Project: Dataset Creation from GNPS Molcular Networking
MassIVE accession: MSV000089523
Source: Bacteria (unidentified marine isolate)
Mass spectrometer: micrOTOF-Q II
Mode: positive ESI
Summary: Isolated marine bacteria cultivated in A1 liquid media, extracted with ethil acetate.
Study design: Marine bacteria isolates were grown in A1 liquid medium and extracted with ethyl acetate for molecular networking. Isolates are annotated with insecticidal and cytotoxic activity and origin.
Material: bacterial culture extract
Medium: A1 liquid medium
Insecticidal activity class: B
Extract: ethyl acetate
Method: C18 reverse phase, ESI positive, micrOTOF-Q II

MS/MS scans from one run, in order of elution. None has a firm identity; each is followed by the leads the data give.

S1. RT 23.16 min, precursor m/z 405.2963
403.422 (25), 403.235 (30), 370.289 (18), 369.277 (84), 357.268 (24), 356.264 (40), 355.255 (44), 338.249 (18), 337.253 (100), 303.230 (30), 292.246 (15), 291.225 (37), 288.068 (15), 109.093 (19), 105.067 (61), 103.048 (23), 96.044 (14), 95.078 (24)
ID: Small ions: 103.048 C3H7N2O2+. Formula candidates: C20H41N2O6+, score 0.12.

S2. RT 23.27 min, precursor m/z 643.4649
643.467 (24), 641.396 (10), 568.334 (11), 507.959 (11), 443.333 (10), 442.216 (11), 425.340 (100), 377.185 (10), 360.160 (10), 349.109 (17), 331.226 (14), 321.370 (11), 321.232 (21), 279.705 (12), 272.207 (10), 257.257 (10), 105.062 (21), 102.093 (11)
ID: Best ion formula, uncertain: C32H67O12+. This ion alone may not settle the call. Much of the strong signal is not assigned to this ion.

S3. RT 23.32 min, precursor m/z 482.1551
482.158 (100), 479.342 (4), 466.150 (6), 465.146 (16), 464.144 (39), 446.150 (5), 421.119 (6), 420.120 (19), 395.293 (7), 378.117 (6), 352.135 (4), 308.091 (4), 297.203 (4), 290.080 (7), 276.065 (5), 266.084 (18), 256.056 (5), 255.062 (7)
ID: Precursor loses H2O to 464.144. Formula candidates: C22H25N3NaO8+, score 0.25.

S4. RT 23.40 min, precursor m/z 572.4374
572.431 (87, precursor), 556.409 (38), 555.407 (100, C28H59O10+ loss of NH3), 513.119 (6), 511.370 (8), 467.358 (11, C24H51O8+ loss of C4H11NO2), 415.253 (24, C18H39O10+ loss of C10H23N), 371.224 (6, C16H35O9+), 361.293 (4), 327.204 (9), 309.192 (4), 283.170 (4, C19H23O2+), 273.241 (13, C16H33O3+), 265.175 (4), 133.086 (11, C6H13O3+), 117.088 (3)
ID: Likely formula C28H58O10 ([M+NH4]+, ion C28H62NO10+).
Possible structures for C28H58O10 [M+NH4]+ (probability): CCCCCCCCCCOCCOCCOCCOCCOCCOCCOCCOCCOCCO, p=0.49 | CC(C)CCCCCCCOCCOCCOCCOCCOCCOCCOCCOCCOCCO, p=0.04 | none of these, p=0.47

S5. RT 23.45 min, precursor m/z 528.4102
528.409 (37, precursor), 526.347 (4), 513.402 (6), 512.380 (33, C25H54NO9+ loss of CH4), 511.381 (100, C26H55O9+ loss of NH3), 493.361 (4), 467.344 (9), 423.332 (10, C22H47O7+ loss of C4H11NO2), 399.345 (3), 372.237 (14), 371.227 (31, C16H35O9+ loss of C10H23N), 328.204 (3), 327.191 (9), 319.227 (3), 283.160 (7), 273.256 (10, C20H33+), 133.088 (13), 113.067 (3)
ID: Ion formula C26H58NO9+; adduct and structure open. A better scan would help confirm this.

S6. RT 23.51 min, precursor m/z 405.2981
375.271 (12), 374.270 (32), 373.273 (55, C24H37O3+ loss of CH4O), 369.273 (29), 357.264 (13), 356.264 (25), 355.261 (91, C24H35O2+ loss of CH6O2), 338.255 (11), 337.260 (17), 335.258 (19, C21H35O3+ loss of C4H6O), 327.266 (11, C23H35O+ loss of C2H6O3), 310.253 (23), 309.259 (100, C23H33+ loss of C2H8O4), 285.212 (12), 121.092 (13), 107.084 (14, C8H11+), 105.084 (11), 91.052 (9)
ID: Likely formula C25H40O4 ([M+H]+, ion C25H41O4+).
Possible structures for C25H40O4 [M+H]+ (probability): COC(=O)CCC(C)C1CCC2C3C(=O)CC4CC(O)CCC4(C)C3CCC12C, p=0.11 | methyl (3alpha)-3-hydroxy-12-oxocholan-24-oate, COC(=O)CCC(C)C1CCC2C3CCC4CC(O)CCC4(C)C3CC(=O)C12C, p=0.11 | COC(=O)CCC(C)C1CCC2C3CCC4CCCCC4(C)C3C(O)C(=O)C12C, p=0.03 | none of these, p=0.75

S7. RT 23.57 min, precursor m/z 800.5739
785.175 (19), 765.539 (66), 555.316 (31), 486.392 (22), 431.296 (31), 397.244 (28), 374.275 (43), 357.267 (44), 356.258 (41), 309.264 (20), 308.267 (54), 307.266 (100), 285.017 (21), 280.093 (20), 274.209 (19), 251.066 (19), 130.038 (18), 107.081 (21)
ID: Best ion formula, uncertain: C40H82NO14+. This spectrum alone may not be enough to confirm it.

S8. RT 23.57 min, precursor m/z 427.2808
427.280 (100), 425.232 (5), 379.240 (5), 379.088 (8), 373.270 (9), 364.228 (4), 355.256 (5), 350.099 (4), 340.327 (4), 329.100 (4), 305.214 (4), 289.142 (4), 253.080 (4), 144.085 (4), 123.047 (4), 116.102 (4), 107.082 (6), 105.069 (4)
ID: Best ion formula, uncertain: C25H40NaO4+. This ion alone may not settle the call.

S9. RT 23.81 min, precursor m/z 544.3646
544.362 (9, precursor), 374.278 (5), 373.271 (22, C24H37O3+ loss of C8H13NO3), 357.269 (5), 356.264 (25), 355.261 (100, C24H35O2+ loss of C8H15NO4), 337.248 (3), 107.081 (4)
ID: Likely formula C32H46O6 ([M+NH4]+, ion C32H50NO6+).

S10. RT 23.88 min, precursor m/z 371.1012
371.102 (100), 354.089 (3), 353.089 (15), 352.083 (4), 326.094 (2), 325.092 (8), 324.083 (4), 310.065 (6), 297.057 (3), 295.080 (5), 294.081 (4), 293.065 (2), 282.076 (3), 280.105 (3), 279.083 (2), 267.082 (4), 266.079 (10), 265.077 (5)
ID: Precursor loses H2O to 353.089, CH2O2 to 325.092.

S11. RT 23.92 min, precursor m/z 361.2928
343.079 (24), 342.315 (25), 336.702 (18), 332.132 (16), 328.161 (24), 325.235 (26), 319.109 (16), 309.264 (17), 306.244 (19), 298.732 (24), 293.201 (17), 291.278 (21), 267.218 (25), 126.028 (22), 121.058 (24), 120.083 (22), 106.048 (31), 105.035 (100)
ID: Small ions: 106.048 C3H8NO3+.

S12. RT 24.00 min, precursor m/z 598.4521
598.449 (100, precursor), 596.419 (6), 583.414 (6), 582.428 (10), 581.423 (50, C30H61O10+ loss of NH3), 407.305 (11), 367.271 (8, C18H39O7+), 350.261 (8), 335.206 (6), 331.253 (8), 329.241 (8), 309.232 (10), 291.216 (6, C15H31O5+), 117.086 (12), 115.076 (13, C6H11O2+), 105.069 (7, C8H9+), 99.076 (7), 97.059 (7)
ID: Best ion formula, uncertain: C30H64NO10+. This ion alone may not settle the call.

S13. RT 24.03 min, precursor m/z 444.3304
429.337 (3), 428.312 (10), 427.305 (50, C24H43O6+ loss of NH3), 316.195 (10), 315.180 (100, C16H27O6+ loss of C8H19N), 290.093 (3), 277.211 (19), 271.150 (5), 165.088 (4), 121.074 (4)
ID: Tentatively CC(C)(C)CC(C)(C)c1ccc(OCCOCCOCCOCCOCCO)cc1 (C24H42O6, [M+NH4]+).
Possible structures for C24H42O6 [M+NH4]+ (probability): CC(C)(C)CC(C)(C)c1ccc(OCCOCCOCCOCCOCCO)cc1, p=0.69 | none of these, p=0.31

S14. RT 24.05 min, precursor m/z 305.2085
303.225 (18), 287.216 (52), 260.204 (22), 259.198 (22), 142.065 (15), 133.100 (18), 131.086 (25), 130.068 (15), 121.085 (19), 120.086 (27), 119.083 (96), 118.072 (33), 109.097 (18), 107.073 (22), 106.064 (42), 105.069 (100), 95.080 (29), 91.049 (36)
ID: Small ions: 121.085 C5H13O3+.

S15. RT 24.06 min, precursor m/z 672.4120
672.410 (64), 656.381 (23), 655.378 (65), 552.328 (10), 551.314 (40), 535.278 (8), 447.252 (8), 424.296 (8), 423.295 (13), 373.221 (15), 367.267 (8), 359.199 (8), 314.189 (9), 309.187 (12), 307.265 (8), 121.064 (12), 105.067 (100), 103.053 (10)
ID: Precursor loses NH3 to 655.378.

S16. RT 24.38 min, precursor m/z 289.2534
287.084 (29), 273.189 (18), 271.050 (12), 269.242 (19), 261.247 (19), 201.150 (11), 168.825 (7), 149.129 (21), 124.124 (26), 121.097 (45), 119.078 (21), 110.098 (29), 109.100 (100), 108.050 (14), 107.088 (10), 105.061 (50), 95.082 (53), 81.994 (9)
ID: Best ion formula, uncertain: C20H33O+. Much of the strong signal is not assigned to this ion.

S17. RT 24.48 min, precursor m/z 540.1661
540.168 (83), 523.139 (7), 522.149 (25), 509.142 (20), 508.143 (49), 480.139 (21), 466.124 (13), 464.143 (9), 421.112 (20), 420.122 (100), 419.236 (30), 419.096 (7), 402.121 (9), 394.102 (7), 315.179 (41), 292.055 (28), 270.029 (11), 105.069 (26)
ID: Precursor loses H2O to 522.149, C2H4O2 to 480.139. Formula candidates: C19H30N3O15+, score 0.13.

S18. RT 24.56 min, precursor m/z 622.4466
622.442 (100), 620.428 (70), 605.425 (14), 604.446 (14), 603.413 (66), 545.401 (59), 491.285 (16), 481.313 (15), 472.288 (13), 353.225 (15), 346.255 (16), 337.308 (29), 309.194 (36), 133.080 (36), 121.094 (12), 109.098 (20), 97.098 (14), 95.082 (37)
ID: Best ion formula, uncertain: C39H60NO5+.

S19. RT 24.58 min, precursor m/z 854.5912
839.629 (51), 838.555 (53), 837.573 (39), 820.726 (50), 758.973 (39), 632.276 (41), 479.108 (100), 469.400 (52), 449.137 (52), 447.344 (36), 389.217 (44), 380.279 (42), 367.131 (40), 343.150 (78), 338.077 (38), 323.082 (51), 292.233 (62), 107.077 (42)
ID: Best ion formula, uncertain: C45H86NNaO10P+. This ion alone may not settle the call.

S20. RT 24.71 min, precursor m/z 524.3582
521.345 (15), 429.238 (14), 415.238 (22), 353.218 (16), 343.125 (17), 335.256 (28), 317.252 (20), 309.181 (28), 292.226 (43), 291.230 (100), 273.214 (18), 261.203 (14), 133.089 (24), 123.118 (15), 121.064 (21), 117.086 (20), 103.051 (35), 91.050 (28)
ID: Small ions: 123.118 C9H15+.

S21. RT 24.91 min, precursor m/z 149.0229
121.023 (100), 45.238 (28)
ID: Best ion formula, uncertain: C8H5O3+. A better scan would help confirm this. Much of the strong signal is not assigned to this ion.

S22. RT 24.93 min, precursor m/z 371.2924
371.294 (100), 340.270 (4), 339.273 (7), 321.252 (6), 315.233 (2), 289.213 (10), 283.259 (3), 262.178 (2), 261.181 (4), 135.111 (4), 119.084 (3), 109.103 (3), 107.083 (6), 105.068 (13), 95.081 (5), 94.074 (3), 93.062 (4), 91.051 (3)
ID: Formula candidates: C20H39N2O4+, score 0.13.

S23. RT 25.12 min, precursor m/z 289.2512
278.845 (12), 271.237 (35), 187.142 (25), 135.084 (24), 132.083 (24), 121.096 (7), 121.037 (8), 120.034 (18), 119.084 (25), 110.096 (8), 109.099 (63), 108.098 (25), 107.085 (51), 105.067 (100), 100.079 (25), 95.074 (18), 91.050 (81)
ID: Precursor loses H2O to 271.237.

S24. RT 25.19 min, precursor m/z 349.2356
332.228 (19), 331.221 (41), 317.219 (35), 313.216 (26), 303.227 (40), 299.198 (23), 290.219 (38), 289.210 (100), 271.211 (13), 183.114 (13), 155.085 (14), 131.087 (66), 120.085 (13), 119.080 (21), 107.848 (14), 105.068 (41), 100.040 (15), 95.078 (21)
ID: Precursor loses CH2O2 to 303.227. Small ions: 119.080 C4H11N2O2+, 100.040 C4H6NO2+.

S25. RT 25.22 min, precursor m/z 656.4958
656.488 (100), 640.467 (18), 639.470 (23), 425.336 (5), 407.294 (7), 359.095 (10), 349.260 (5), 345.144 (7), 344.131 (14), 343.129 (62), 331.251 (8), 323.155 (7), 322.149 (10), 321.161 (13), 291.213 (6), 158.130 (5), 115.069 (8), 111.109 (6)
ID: Precursor loses NH3 to 639.470. Formula candidates: C39H66N3O5+, score 0.14.
